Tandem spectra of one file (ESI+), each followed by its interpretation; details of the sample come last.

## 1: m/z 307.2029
> 30 %: 122.097 [C8H12N+], 182.118 [C10H16NO2+], 307.201 [C17H27N2O3+ (precursor)]. 10–30 %: 126.091, 164.109 [C10H14NO+], 247.185, 289.198. ≤ 10 %: 123.086, 137.107, 147.114 [C6H15N2O2+], 152.882, 180.111, 183.126, 190.089 [C11H12NO2+], 195.122, 233.131 [C13H17N2O2+ loss of C4H10O], 269.153, 269.206, 275.059, 287.147, 289.697, 291.211.
-> Ion C17H27N2O3+, likely [M+H]+ of C17H26N2O3; structure open. A better scan would help confirm this. Retention 4.4 min.

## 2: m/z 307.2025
> 30 %: 122.097 [C8H12N+], 182.119 [C10H16NO2+], 307.204 [C17H27N2O3+ (precursor)]. 10–30 %: 247.183 [C15H23N2O+ loss of C2H4O2]. ≤ 10 %: 105.066 [C3H9N2O2+], 136.111, 144.084, 151.101, 172.111, 176.979, 182.162, 187.106, 204.146, 215.101, 234.159, 258.195, 263.141 [C14H19N2O3+ loss of C3H8], 267.031, 273.196, 277.780, 296.127, 298.225.
-> Ion C17H27N2O3+, likely [M+H]+ of C17H26N2O3; structure open. A better scan would help confirm this. Retention 4.4 min.

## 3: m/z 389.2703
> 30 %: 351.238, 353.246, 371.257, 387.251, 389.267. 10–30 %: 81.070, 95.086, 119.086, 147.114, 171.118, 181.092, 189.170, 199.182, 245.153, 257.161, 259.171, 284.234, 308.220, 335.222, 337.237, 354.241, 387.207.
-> Ion formula probably C24H37O4+. Retention 4.2 min.

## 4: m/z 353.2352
> 30 %: 317.216 [C20H29O3+ loss of 2 H2O], 335.222 [C20H31O4+ loss of H2O], 353.235 [C20H33O5+ (precursor)]. 10–30 %: 93.070 [C7H9+], 101.060 [C5H9O2+], 111.045 [C6H7O2+], 129.057, 181.087 [C10H13O3+], 189.167, 271.209 [C19H27O+ loss of CH6O4], 299.199, 333.205, 351.218. ≤ 10 %: 83.050 [C5H7O+], 121.065 [C8H9O+], 123.080 [C8H11O+], 129.032, 173.135, 203.109, 207.172, 336.231, 351.184.
-> Ion C20H33O5+, likely [M+H]+ of C20H32O5; structure open. Retention 4.2 min.

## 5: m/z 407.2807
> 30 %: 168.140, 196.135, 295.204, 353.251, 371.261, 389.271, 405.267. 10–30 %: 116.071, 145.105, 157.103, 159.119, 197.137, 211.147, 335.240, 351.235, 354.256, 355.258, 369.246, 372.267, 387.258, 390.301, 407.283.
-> Ion C24H39O5+, likely [M+H]+ of C24H38O5; structure open. Retention 4.4 min.

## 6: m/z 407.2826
> 30 %: 353.249 [C24H33O2+ loss of 3 H2O], 371.260 [C24H35O3+ loss of 2 H2O], 387.257. 10–30 %: 121.101 [C9H13+], 185.136, 335.238 [C24H31O+ loss of H8O4], 354.254, 369.243, 372.262, 388.284, 389.272 [C24H37O4+ loss of H2O], 405.268. ≤ 10 %: 133.102 [C10H13+], 143.088, 157.103 [C12H13+], 175.115, 197.136, 211.151 [C16H19+], 270.199, 351.231, 370.258, 388.262.
-> [M+H]+ of C24H38O5; a weak lead is 3-Dehydrocholic acid, CC(CCC(=O)O)C1CCC2C3C(O)CC4CC(=O)CCC4(C)C3CC(O)C12C or something close to it. Likely class: Steroids and steroid derivatives. Retention 4.3 min.
Ranked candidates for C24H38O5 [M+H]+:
  3-Dehydrocholic acid, CC(CCC(=O)O)C1CCC2C3C(O)CC4CC(=O)CCC4(C)C3CC(O)C12C: 0.12
  other: 0.88

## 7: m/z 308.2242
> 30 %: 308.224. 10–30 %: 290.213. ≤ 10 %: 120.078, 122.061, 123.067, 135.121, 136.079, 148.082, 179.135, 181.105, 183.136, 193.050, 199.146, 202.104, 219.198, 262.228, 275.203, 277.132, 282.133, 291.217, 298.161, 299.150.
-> Ion formula probably C18H30NO3+. Retention 4.2 min.

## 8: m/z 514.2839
> 30 %: 335.239 [C24H31O+], 478.258, 496.274 [C26H42NO6S+ loss of H2O], 497.277, 514.286 [C26H44NO7S+ (precursor)]. 10–30 %: 120.084 [C5H14NS+], 126.024 [C2H8NO3S+], 129.106, 173.133 [C13H17+], 182.123, 213.127 [C15H17O+], 227.147 [C13H23OS+], 229.161 [C16H21O+], 243.173, 293.212 [C18H29O3+], 353.251, 460.254 [C26H38NO4S+ loss of 3 H2O], 462.256 [C22H40NO7S+ loss of C4H4], 473.300, 479.269, 511.313, 512.267.
-> Ion formula probably C26H44NO7S+. Likely class: Steroids and steroid derivatives. Retention 4.2 min.
Ranked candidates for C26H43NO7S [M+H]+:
  7-oxo-taurodeoxycholate, CC(CCC(=O)NCCS(=O)(=O)O)C1CCC2C3C(=O)CC4CC(O)CCC4(C)C3CC(O)C12C: 0.21
  other: 0.79

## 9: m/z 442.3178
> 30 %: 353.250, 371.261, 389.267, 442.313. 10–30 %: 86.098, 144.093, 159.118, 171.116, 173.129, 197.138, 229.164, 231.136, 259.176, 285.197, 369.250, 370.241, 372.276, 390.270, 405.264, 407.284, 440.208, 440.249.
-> Ion formula probably C24H44NO6+. Retention 4.3 min.

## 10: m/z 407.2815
> 30 %: 196.135, 295.205 [C21H27O+], 353.250 [C24H33O2+ loss of 3 H2O], 371.262 [C24H35O3+ loss of 2 H2O], 372.266, 389.270 [C24H37O4+ loss of H2O]. 10–30 %: 159.118 [C12H15+], 168.139, 197.134 [C15H17+], 335.247, 351.235, 354.257, 369.245, 387.253, 390.276, 405.266, 407.284 [C24H39O5+ (precursor)]. ≤ 10 %: 145.102 [C11H13+], 209.135 [C16H17+], 267.205, 341.252 [C23H33O2+ loss of CH6O3], 388.263.
-> [M+H]+ of C24H38O5; a weak lead is 7-Ketodeoxycholic acid, CC(CCC(=O)O)C1CCC2C3C(=O)CC4CC(O)CCC4(C)C3CC(O)C12C or something close to it. Likely class: Steroids and steroid derivatives. Retention 4.4 min.

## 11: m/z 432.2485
> 30 %: 432.250 [C21H35N3NaO5+ (precursor)]. 10–30 %: 335.194 [C16H28N2NaO4+ loss of C5H7NO]. ≤ 10 %: 110.074, 132.044, 133.099, 157.106, 163.115, 173.096, 193.117, 229.109 [C11H17O5+], 236.129, 243.170, 251.156, 289.192, 336.196, 355.257, 363.176, 372.227 [C19H31N3NaO3+ loss of C2H4O2], 413.307, 414.232, 430.225, 430.289.
-> Ion formula probably C21H35N3NaO5+. A better scan would help confirm this. Retention 4.4 min.

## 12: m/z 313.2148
> 30 %: 116.072 [C5H10NO2+]. 10–30 %: 86.095, 111.074, 118.079, 131.086 [C10H11+], 145.103 [C11H13+], 151.006, 153.131, 154.119, 175.103, 197.133 [C15H17+], 198.088, 241.141, 249.176, 253.194 [C14H25N2O2+ loss of C2H4O2], 275.201. ≤ 10 %: 96.091, 141.163 [C10H21+], 143.066, 147.126, 151.123 [C9H15N2+], 277.188.
-> Ion C16H29N2O4+, likely [M+H]+ of C16H28N2O4; structure open. A better scan would help confirm this. Retention 4.2 min.

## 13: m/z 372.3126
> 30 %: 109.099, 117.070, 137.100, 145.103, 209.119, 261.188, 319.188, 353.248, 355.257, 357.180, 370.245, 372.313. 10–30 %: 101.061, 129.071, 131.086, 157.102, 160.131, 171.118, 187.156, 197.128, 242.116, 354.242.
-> Low-mass fragments fit 171.118 C13H15+, 157.102 C12H13+, 145.103 C11H13+, 129.071 C10H9+. Retention 4.2 min.

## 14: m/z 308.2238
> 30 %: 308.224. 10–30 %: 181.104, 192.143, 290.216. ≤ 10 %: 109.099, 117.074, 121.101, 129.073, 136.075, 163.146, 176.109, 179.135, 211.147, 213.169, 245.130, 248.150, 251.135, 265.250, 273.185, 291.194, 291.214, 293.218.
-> Ion formula probably C18H30NO3+. Retention 4.3 min.

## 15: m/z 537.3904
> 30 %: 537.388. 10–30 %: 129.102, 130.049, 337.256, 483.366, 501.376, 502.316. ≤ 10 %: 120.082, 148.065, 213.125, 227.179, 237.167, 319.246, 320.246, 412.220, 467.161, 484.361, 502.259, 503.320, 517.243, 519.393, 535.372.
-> The ion is C30H53N2O6+. A better scan would help confirm this. Retention 4.4 min.

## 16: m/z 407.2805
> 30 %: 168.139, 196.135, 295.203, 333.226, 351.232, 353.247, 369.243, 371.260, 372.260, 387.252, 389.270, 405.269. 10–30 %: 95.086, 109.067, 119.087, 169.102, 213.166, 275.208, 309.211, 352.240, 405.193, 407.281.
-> Losses from the precursor: H2O to 389.270, 2 H2O to 371.260, 3 H2O to 353.247. Low-mass fragments fit 169.102 C13H13+, 119.087 C9H11+, 109.067 C7H9O+, 95.086 C7H11+. Retention 4.5 min.

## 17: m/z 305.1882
> 30 %: 180.103 [C10H14NO2+]. 10–30 %: 181.108, 290.211. ≤ 10 %: 87.045 [C4H7O2+], 91.058, 105.001, 120.082 [C8H10N+], 121.101 [C9H13+], 123.115, 167.037, 171.099, 179.106, 213.111, 214.023, 215.128, 223.122, 233.196, 253.127, 262.221, 264.160 [C15H22NO3+ loss of C2H3N], 296.712, 305.187 [C17H25N2O3+ (precursor)].
-> Ion C17H25N2O3+, likely [M+H]+ of C17H24N2O3; structure open. A better scan would help confirm this. Retention 4.2 min.

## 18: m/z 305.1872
> 30 %: 180.103 [C10H14NO2+]. ≤ 10 %: 81.068, 113.068, 119.089, 132.079, 134.014, 136.053, 136.077 [C8H10NO+], 162.112 [C7H16NO3+], 164.046, 179.132, 181.112, 201.044, 201.207, 206.193 [C14H24N+ loss of C3HNO3], 233.200, 251.206, 258.306, 269.213, 289.184, 289.230, 290.213.
-> Ion C17H25N2O3+, likely [M+H]+ of C17H24N2O3; structure open. A better scan would help confirm this. Retention 4.2 min.

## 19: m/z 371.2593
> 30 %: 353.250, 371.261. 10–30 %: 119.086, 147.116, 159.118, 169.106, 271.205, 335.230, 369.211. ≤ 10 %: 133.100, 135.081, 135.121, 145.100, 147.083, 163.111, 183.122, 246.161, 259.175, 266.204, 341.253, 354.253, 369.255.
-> Ion formula probably C24H35O3+. Possibly formed in the source. Retention 4.3 min.

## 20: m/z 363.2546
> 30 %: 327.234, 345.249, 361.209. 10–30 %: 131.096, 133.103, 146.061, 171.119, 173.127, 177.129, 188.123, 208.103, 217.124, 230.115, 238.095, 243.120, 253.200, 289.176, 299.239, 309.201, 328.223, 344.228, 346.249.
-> The ion is C22H35O4+. Retention 4.4 min.

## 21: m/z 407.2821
> 30 %: 353.252 [C24H33O2+ loss of 3 H2O], 371.260 [C24H35O3+ loss of 2 H2O], 372.264, 389.273 [C24H37O4+ loss of H2O]. 10–30 %: 145.103 [C11H13+], 157.104, 159.118 [C12H15+], 185.135 [C14H17+], 196.135, 211.151 [C16H19+], 335.244, 354.253, 387.254, 405.262, 407.281 [C24H39O5+ (precursor)]. ≤ 10 %: 147.118 [C11H15+], 169.103 [C13H13+], 225.168, 245.158, 253.198, 295.203, 390.272.
-> [M+H]+ of C24H38O5; a weak lead is 3-Dehydrocholic acid, CC(CCC(=O)O)C1CCC2C3C(O)CC4CC(=O)CCC4(C)C3CC(O)C12C or something close to it. Likely class: Steroids and steroid derivatives. Retention 4.3 min.
Ranked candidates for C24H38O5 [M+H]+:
  3-Dehydrocholic acid, CC(CCC(=O)O)C1CCC2C3C(O)CC4CC(=O)CCC4(C)C3CC(O)C12C: 0.12
  other: 0.88

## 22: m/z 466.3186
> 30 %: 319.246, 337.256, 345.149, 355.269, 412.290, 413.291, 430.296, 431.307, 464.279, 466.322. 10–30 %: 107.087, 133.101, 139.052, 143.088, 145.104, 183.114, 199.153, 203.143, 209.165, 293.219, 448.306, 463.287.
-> The ion is C26H44NO6+. Retention 4.4 min.

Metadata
Sample origin: Mus musculus
Instrument: maXis
This injection: time: 11 months; antibiotics: none; strain: C57Bl/6; extract: ethanol-water (9:1); method: reverse phase C18, ESI positive, maXis Impact HD; material: feces; treatment: high-fat diet; genotype: Cd8a knockout; health: obese, CD8KO
Study: Steatohepatitis progresses to cancer via immunosuppression of HCC directed CD8+ T cells
Tags: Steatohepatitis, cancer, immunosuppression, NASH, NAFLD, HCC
